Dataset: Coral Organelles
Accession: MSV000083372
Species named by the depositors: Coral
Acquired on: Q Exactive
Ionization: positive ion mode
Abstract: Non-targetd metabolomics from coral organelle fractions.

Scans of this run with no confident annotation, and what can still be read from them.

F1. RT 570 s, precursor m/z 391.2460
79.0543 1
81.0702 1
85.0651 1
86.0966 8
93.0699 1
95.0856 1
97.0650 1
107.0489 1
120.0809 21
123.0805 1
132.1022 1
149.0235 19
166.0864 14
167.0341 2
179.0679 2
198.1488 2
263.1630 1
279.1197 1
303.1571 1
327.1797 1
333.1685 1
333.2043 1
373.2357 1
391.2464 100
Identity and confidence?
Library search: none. No confident formula. Small ions: 166.0864 C9H12NO2+, 132.1022 C6H14NO2+, 120.0809 C8H10N+, 86.0966 C5H12N+.

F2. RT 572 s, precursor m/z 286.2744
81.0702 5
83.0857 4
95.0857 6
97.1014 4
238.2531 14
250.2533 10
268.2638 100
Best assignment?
Likely formula C17H35NO2 ([M+H]+, ion C17H36NO2+).
Assigned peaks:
- 81.0702 = C6H9+
- 83.0857 = C6H11+
- 95.0857 = C7H11+
- 238.2531 = C16H32N+ loss of CH4O2
- 250.2533 = C17H32N+ loss of 2 H2O
- 268.2638 = C17H34NO+ loss of H2O

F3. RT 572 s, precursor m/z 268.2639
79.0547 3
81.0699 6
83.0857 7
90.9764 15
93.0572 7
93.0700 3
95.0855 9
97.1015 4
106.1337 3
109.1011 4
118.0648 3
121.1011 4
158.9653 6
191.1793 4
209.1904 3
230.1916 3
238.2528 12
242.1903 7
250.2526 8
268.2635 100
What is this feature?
The ion is C17H34NO+.
Assigned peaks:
- 79.0547 = C6H7+
- 81.0699 = C6H9+
- 83.0857 = C6H11+
- 93.0700 = C7H9+
- 95.0855 = C7H11+
- 97.1015 = C7H13+
- 109.1011 = C8H13+
- 121.1011 = C9H13+
- 191.1793 = C14H23+ loss of C3H11NO
- 209.1904 = C14H25O+ loss of C3H9N
- 238.2528 = C16H32N+ loss of CH2O
- 250.2526 = C17H32N+ loss of H2O
- 268.2635 = C17H34NO+ (precursor)

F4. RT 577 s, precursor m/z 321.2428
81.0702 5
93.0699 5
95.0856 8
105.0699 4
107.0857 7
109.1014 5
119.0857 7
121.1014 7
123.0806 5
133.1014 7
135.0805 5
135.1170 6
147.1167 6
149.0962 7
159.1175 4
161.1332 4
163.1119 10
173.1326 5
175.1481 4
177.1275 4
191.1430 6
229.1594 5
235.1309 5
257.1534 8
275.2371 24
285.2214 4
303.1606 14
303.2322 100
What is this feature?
[M+H]+ of C20H32O3; a weak lead is 12,15-Epoxy-13,14-dimethyloctadeca-12,14,16-trienoic acid, CC=Cc1oc(CCCCCCCCCCC(=O)O)c(C)c1C or something close to it.
Assigned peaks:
- 81.0702 = C6H9+
- 93.0699 = C7H9+
- 95.0856 = C7H11+
- 105.0699 = C8H9+
- 107.0857 = C8H11+
- 109.1014 = C8H13+
- 119.0857 = C9H11+
- 121.1014 = C9H13+
- 123.0806 = C8H11O+
- 133.1014 = C10H13+
- 135.0805 = C9H11O+
- 135.1170 = C10H15+
- 147.1167 = C11H15+
- 149.0962 = C10H13O+
- 159.1175 = C12H15+
- 161.1332 = C12H17+
- 163.1119 = C11H15O+
- 173.1326 = C13H17+
- 175.1481 = C13H19+
- 177.1275 = C12H17O+
- 191.1430 = C13H19O+
- 275.2371 = C19H31O+ loss of CH2O2
- 285.2214 = C20H29O+ loss of 2 H2O
- 303.2322 = C20H31O2+ loss of H2O
Candidates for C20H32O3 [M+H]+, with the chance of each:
- 0.56 12,15-Epoxy-13,14-dimethyloctadeca-12,14,16-trienoic acid, CC=Cc1oc(CCCCCCCCCCC(=O)O)c(C)c1C
- 0.06 6-Oxocativic acid, CC1=CC(=O)C2C(C)(C)CCCC2(C)C1CCC(C)CC(=O)O
- 0.38 not listed

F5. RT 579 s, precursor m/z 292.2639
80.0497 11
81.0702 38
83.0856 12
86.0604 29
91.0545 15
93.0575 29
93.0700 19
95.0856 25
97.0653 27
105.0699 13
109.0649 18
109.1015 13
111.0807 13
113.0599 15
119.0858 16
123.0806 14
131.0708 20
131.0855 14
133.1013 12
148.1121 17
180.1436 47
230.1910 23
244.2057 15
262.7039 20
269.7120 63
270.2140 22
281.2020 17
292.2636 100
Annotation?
Ion formula probably C19H34NO+.
Assigned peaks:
- 80.0497 = C5H6N+
- 81.0702 = C6H9+
- 83.0856 = C6H11+
- 86.0604 = C4H8NO+
- 91.0545 = C7H7+
- 93.0575 = C6H7N+•
- 93.0700 = C7H9+
- 95.0856 = C7H11+
- 97.0653 = C6H9O+
- 105.0699 = C8H9+
- 109.0649 = C7H9O+
- 109.1015 = C8H13+
- 111.0807 = C7H11O+
- 119.0858 = C9H11+
- 123.0806 = C8H11O+
- 131.0855 = C10H11+
- 133.1013 = C10H13+
- 148.1121 = C10H14N+
- 230.1910 = C16H24N+ loss of C3H10O
- 244.2057 = C17H26N+ loss of C2H8O
- 292.2636 = C19H34NO+ (precursor)

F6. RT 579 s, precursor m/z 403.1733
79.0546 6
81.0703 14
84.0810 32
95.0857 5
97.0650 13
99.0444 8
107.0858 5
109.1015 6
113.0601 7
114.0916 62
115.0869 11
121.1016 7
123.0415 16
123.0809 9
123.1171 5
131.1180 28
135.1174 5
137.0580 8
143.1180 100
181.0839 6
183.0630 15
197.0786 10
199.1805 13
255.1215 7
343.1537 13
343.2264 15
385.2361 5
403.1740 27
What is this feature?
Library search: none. Candidate ion formulas, none certain: C18H23N6O5+ (92% of fragment height). Small ions: 143.1180 C7H15N2O+, 131.1180 C6H15N2O+, 123.0809 C8H11O+, 121.1016 C9H13+, 115.0869 C5H11N2O+, 114.0916 C6H12NO+, 113.0601 C6H9O2+, 109.1015 C8H13+, 107.0858 C8H11+, 99.0444 C5H7O2+, 97.0650 C6H9O+, 84.0810 C5H10N+, 81.0703 C6H9+, 79.0546 C6H7+.

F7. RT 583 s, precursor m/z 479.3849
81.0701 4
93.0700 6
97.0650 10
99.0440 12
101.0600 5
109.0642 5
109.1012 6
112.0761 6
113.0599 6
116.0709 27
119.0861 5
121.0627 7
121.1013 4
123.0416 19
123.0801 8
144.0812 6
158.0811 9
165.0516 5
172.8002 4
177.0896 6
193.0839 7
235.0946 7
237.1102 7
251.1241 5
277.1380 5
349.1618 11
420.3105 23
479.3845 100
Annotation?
Ion formula probably C28H51N2O4+.
Assigned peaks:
- 81.0701 = C6H9+
- 93.0700 = C7H9+
- 97.0650 = C6H9O+
- 99.0440 = C5H7O2+
- 101.0600 = C5H9O2+
- 109.0642 = C7H9O+
- 109.1012 = C8H13+
- 112.0761 = C6H10NO+
- 113.0599 = C6H9O2+
- 116.0709 = C5H10NO2+
- 119.0861 = C9H11+
- 121.1013 = C9H13+
- 123.0801 = C8H11O+
- 144.0812 = C10H10N+
- 158.0811 = C7H12NO3+
- 420.3105 = C25H42NO4+ loss of C3H9N
- 479.3845 = C28H51N2O4+ (precursor)

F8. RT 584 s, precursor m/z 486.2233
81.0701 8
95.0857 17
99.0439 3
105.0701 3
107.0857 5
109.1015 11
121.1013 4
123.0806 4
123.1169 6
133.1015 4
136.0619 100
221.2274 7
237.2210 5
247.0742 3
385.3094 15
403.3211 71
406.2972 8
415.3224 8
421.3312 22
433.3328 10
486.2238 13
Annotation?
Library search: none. No confident formula. Small ions: 136.0619 C5H6N5+, 123.1169 C9H15+, 109.1015 C8H13+, 95.0857 C7H11+, 81.0701 C6H9+.

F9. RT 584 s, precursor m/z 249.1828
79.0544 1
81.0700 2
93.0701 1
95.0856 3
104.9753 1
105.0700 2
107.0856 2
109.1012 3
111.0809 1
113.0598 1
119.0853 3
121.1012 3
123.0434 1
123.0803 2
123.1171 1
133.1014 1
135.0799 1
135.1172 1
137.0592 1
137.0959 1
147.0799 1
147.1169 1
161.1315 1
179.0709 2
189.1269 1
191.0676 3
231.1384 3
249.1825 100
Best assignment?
Likely formula C14H26O2 ([M+Na]+, ion C14H26NaO2+). This ion alone may not settle the call.
Assigned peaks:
- 79.0544 = C6H7+
- 81.0700 = C6H9+
- 93.0701 = C7H9+
- 95.0856 = C7H11+
- 105.0700 = C8H9+
- 107.0856 = C8H11+
- 109.1012 = C8H13+
- 111.0809 = C7H11O+
- 113.0598 = C6H9O2+
- 119.0853 = C9H11+
- 121.1012 = C9H13+
- 123.0803 = C8H11O+
- 123.1171 = C9H15+
- 133.1014 = C10H13+
- 135.1172 = C10H15+
- 137.0959 = C9H13O+
- 147.1169 = C11H15+
- 249.1825 = C14H26NaO2+ (precursor)

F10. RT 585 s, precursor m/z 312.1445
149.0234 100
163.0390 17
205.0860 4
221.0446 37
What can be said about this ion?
Likely formula C15H18O6 ([M+NH4]+, ion C15H22NO6+). Class: Benzene and substituted derivatives.
Assigned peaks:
- 149.0234 = C8H5O3+
- 163.0390 = C9H7O3+
- 205.0860 = C12H13O3+

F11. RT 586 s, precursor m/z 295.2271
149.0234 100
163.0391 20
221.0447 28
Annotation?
Ion formula probably C18H31O3+.

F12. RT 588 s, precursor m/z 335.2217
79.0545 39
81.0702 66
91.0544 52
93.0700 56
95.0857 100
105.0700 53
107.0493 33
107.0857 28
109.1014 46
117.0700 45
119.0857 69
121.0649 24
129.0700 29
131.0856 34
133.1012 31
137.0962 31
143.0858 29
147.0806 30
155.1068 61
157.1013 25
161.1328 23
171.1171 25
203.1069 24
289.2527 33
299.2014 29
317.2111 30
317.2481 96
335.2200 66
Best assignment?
Likely formula C20H30O4 ([M+H]+, ion C20H31O4+). This scan alone may not settle the call.
Assigned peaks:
- 79.0545 = C6H7+
- 81.0702 = C6H9+
- 91.0544 = C7H7+
- 93.0700 = C7H9+
- 95.0857 = C7H11+
- 105.0700 = C8H9+
- 107.0493 = C7H7O+
- 107.0857 = C8H11+
- 109.1014 = C8H13+
- 117.0700 = C9H9+
- 119.0857 = C9H11+
- 121.0649 = C8H9O+
- 129.0700 = C10H9+
- 131.0856 = C10H11+
- 133.1012 = C10H13+
- 137.0962 = C9H13O+
- 143.0858 = C11H11+
- 147.0806 = C10H11O+
- 155.1068 = C9H15O2+
- 157.1013 = C12H13+
- 161.1328 = C12H17+
- 171.1171 = C13H15+
- 203.1069 = C13H15O2+
- 299.2014 = C20H27O2+ loss of 2 H2O
- 317.2111 = C20H29O3+ loss of H2O
- 335.2200 = C20H31O4+ (precursor)

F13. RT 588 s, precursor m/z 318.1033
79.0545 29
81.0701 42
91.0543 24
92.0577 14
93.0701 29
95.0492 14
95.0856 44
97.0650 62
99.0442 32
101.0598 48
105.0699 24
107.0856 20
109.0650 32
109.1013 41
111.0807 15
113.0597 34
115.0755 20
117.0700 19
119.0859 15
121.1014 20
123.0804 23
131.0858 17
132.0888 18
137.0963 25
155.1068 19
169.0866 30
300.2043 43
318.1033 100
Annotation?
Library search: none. Candidate ion formulas, none certain: C9H20NO11+ (94% of fragment height). If C9H20NO11+: peaks explained: 123.0804 C8H11O+, 115.0755 C6H11O2+, 113.0597 C6H9O2+, 111.0807 C7H11O+, 109.1013 C8H13+, 109.0650 C7H9O+, 107.0856 C8H11+, 105.0699 C8H9+, 101.0598 C5H9O2+, 99.0442 C5H7O2+, 97.0650 C6H9O+, 95.0856 C7H11+, 95.0492 C6H7O+, 93.0701 C7H9+, 91.0543 C7H7+, 81.0701 C6H9+, 79.0545 C6H7+.

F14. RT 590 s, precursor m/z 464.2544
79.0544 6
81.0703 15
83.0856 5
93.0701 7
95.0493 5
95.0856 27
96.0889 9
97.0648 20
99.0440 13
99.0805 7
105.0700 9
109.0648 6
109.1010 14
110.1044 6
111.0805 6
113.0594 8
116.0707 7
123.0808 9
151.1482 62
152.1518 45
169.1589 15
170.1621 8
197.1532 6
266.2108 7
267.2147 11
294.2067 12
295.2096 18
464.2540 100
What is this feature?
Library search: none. No confident formula. Small ions: 169.1589 C11H21O+, 151.1482 C11H19+, 123.0808 C8H11O+, 116.0707 C5H10NO2+, 113.0594 C6H9O2+, 111.0805 C7H11O+, 109.1010 C8H13+, 109.0648 C7H9O+, 105.0700 C8H9+, 99.0805 C6H11O+, 99.0440 C5H7O2+, 97.0648 C6H9O+, 95.0856 C7H11+, 95.0493 C6H7O+, 93.0701 C7H9+, 83.0856 C6H11+, 81.0703 C6H9+, 79.0544 C6H7+.

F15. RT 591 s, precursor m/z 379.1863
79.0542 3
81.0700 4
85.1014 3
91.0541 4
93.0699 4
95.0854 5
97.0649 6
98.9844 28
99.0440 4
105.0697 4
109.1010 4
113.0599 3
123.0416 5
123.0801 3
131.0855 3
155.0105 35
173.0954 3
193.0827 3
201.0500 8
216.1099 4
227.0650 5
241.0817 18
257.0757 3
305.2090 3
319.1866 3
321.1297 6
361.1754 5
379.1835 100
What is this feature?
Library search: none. No confident formula. Neutral losses: H2O to 361.1754. Small ions: 131.0855 C10H11+, 123.0801 C8H11O+, 113.0599 C6H9O2+, 109.1010 C8H13+, 105.0697 C8H9+, 99.0440 C5H7O2+, 97.0649 C6H9O+, 95.0854 C7H11+, 93.0699 C7H9+, 91.0541 C7H7+, 85.1014 C6H13+, 81.0700 C6H9+, 79.0542 C6H7+.

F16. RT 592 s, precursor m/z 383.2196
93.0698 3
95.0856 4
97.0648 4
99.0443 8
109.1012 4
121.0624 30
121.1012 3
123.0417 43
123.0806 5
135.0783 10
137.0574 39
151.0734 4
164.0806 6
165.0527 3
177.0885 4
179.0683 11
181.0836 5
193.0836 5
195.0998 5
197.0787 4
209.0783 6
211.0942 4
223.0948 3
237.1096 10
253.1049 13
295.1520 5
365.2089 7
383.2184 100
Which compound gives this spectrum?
Likely formula C22H32O4 ([M+Na]+, ion C22H32NaO4+).
Assigned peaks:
- 93.0698 = C7H9+
- 95.0856 = C7H11+
- 97.0648 = C6H9O+
- 99.0443 = C5H7O2+
- 109.1012 = C8H13+
- 121.0624 = C6H10NaO+
- 121.1012 = C9H13+
- 123.0417 = C5H8NaO2+
- 123.0806 = C8H11O+
- 135.0783 = C7H12NaO+
- 137.0574 = C6H10NaO2+
- 151.0734 = C7H12NaO2+
- 165.0527 = C7H10NaO3+
- 177.0885 = C9H14NaO2+
- 179.0683 = C8H12NaO3+
- 181.0836 = C8H14NaO3+
- 193.0836 = C9H14NaO3+
- 195.0998 = C9H16NaO3+
- 197.0787 = C8H14NaO4+
- 209.0783 = C9H14NaO4+
- 211.0942 = C9H16NaO4+
- 223.0948 = C10H16NaO4+
- 237.1096 = C11H18NaO4+
- 365.2089 = C22H30NaO3+ loss of H2O
- 383.2184 = C22H32NaO4+ (precursor)

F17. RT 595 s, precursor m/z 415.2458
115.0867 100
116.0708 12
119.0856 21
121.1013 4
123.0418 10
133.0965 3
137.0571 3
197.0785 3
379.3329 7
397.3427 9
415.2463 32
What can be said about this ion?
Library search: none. Candidate ion formulas, none certain: C21H31N6O3+ (79% of fragment height). Small ions: 119.0856 C9H11+, 116.0708 C5H10NO2+, 115.0867 C5H11N2O+.

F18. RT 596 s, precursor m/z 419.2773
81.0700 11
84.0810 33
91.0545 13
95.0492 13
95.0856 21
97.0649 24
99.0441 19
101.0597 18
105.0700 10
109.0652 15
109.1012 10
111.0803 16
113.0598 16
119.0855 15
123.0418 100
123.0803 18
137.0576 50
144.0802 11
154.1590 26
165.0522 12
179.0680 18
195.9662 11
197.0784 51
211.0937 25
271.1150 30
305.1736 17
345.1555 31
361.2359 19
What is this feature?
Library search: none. No confident formula. Small ions: 154.1590 C10H20N+, 123.0803 C8H11O+, 119.0855 C9H11+, 113.0598 C6H9O2+, 111.0803 C7H11O+, 109.1012 C8H13+, 109.0652 C7H9O+, 105.0700 C8H9+, 101.0597 C5H9O2+, 99.0441 C5H7O2+, 97.0649 C6H9O+, 95.0856 C7H11+, 95.0492 C6H7O+, 91.0545 C7H7+, 84.0810 C5H10N+, 81.0700 C6H9+.

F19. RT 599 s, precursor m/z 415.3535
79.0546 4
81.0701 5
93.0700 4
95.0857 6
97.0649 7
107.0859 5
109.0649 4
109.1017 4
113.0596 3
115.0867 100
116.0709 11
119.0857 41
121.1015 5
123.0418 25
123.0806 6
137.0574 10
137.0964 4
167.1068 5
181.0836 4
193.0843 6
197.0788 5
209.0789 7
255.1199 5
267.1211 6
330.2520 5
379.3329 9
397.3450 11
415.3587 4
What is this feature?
Likely formula C23H46N2O4 ([M+H]+, ion C23H47N2O4+). Class: Carboxylic acids and derivatives.
Assigned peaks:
- 81.0701 = C6H9+
- 93.0700 = C7H9+
- 95.0857 = C7H11+
- 97.0649 = C6H9O+
- 107.0859 = C8H11+
- 109.1017 = C8H13+
- 115.0867 = C5H11N2O+
- 116.0709 = C5H10NO2+
- 119.0857 = C9H11+
- 121.1015 = C9H13+
- 123.0806 = C8H11O+
- 167.1068 = C10H15O2+
- 379.3329 = C23H43N2O2+ loss of 2 H2O
Candidates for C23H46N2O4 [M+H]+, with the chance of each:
- 0.12 3-hydroxyoctadecanoyl ornithine, CCCCCCCCCCCCCCCC(O)CC(=O)NC(CCCN)C(=O)O
- 0.88 not listed
